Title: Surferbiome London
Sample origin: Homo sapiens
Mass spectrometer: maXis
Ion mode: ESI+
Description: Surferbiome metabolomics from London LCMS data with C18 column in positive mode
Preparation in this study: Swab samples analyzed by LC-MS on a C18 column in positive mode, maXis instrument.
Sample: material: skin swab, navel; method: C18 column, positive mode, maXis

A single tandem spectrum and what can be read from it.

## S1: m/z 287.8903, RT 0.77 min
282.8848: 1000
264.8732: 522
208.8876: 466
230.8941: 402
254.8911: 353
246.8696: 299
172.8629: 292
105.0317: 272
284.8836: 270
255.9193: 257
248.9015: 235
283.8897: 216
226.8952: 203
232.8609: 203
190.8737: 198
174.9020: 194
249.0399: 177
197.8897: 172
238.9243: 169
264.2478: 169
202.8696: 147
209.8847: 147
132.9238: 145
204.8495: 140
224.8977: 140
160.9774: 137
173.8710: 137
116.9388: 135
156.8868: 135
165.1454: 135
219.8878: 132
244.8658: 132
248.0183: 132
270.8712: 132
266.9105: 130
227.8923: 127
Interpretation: Likely inorganic or metal-containing ion.
